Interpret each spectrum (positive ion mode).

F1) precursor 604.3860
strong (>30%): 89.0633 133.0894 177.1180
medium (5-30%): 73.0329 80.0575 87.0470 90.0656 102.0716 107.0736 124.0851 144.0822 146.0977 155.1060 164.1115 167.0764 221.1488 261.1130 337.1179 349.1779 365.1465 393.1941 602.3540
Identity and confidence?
Small ions: 146.0977 C10H12N+, 144.0822 C10H10N+. RT 4.1 min.

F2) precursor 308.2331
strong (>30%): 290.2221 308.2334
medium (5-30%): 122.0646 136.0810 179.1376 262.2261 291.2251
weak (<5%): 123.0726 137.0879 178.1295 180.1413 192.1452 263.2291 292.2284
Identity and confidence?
Neutral losses: H2O to 290.2221. Candidate ion formulas, none certain: C17H30N3O2+ 0.58. The first would be C17H29N3O2 as [M+H]+. RT 4.2 min.

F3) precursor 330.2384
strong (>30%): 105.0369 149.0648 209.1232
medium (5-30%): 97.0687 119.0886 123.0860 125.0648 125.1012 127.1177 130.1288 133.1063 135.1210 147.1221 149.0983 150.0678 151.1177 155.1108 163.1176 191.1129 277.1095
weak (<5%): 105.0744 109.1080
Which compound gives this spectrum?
Tentative composition C16H32N3O4+. The call may need more than this one scan. Some main peaks are unassigned, so the spectrum may be mixed. RT 4.4 min.

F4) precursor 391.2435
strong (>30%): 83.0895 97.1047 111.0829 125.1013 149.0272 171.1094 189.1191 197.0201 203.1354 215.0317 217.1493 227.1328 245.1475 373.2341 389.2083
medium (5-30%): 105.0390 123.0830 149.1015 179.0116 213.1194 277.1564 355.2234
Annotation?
Tentative composition C21H36NaO5+. Another ion of the same compound would help confirm this. Some main peaks are unassigned, so the spectrum may be mixed. RT 4.5 min.

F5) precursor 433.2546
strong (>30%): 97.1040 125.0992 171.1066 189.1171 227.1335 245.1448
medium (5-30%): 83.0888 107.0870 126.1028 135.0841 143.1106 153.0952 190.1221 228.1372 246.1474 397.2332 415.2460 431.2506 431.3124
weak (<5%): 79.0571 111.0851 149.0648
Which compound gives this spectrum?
Neutral losses: H2O to 415.2460, 2 H2O to 397.2332. Small ions: 107.0870 C8H11+. RT 4.8 min.

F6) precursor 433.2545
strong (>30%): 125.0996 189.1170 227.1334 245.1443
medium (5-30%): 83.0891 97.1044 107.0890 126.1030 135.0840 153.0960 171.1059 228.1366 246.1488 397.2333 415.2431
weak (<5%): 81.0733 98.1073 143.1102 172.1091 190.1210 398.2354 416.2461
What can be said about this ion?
Neutral losses: H2O to 415.2431, 2 H2O to 397.2333. RT 4.9 min.

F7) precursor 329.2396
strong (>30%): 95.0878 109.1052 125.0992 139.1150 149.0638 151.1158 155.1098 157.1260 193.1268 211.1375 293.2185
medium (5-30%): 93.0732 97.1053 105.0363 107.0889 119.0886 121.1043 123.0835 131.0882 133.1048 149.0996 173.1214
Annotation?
Neutral losses: 2 H2O to 293.2185. RT 4.9 min.

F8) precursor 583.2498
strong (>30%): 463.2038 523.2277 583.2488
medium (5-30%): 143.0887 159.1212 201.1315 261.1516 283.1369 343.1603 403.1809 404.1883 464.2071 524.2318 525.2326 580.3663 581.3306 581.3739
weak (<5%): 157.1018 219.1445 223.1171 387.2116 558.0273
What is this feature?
Neutral losses: C2H4O2 to 523.2277. Small ions: 157.1018 C12H13+. RT 5.1 min.

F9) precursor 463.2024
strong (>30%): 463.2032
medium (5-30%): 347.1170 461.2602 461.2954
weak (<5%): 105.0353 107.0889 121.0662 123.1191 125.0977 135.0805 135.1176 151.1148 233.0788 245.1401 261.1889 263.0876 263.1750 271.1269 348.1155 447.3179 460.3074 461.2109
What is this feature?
Small ions: 135.1176 C10H15+, 125.0977 C8H13O+, 121.0662 C8H9O+. RT 5.3 min.

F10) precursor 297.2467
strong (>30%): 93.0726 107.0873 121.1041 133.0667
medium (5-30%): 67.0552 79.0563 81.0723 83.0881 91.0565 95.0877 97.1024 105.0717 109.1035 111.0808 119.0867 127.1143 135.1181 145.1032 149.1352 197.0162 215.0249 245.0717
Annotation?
Small ions: 107.0873 C8H11+, 97.1024 C7H13+, 67.0552 C5H7+. RT 5.5 min.

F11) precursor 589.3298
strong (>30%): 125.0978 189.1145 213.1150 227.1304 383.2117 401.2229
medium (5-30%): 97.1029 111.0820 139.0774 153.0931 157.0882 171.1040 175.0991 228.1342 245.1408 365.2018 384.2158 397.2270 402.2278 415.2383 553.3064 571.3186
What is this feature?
Neutral losses: H2O to 571.3186, 2 H2O to 553.3064. Small ions: 125.0978 C8H13O+, 111.0820 C7H11O+, 97.1029 C7H13+. RT 5.6 min.

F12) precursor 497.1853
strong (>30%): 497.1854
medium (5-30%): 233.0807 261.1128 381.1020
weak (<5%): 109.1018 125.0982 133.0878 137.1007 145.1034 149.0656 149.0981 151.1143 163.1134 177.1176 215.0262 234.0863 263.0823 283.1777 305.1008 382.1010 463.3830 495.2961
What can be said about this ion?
Small ions: 163.1134 C11H15O+, 109.1018 C8H13+. RT 5.7 min.

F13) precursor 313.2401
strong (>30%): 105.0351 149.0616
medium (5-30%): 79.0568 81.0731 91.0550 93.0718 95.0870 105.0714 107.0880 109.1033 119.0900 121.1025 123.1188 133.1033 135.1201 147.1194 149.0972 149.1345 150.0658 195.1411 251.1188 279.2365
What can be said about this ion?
Composition C18H33O4+; not identified further. A better scan would help confirm this. RT 5.7 min.
Annotated peaks: 149.0972 C10H13O+; 149.0616 C9H9O2+; 121.1025 C9H13+; 105.0714 C8H9+; 105.0351 C7H5O+; 95.0870 C7H11+; 91.0550 C7H7+

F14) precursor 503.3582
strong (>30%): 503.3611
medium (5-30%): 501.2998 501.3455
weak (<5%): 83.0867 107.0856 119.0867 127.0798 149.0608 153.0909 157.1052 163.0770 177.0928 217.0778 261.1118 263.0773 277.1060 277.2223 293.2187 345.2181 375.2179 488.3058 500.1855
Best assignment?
Small ions: 119.0867 C9H11+, 83.0867 C6H11+. RT 5.7 min.

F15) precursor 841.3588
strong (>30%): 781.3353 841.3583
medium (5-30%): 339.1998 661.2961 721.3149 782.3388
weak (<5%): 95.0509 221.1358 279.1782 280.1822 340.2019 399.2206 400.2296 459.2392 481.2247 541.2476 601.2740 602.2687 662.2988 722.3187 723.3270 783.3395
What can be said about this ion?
Neutral losses: C2H4O2 to 781.3353, C6H12O6 to 661.2961. RT 5.7 min.

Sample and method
Sample origin: Homo sapiens
MS platform: maXis
Preparation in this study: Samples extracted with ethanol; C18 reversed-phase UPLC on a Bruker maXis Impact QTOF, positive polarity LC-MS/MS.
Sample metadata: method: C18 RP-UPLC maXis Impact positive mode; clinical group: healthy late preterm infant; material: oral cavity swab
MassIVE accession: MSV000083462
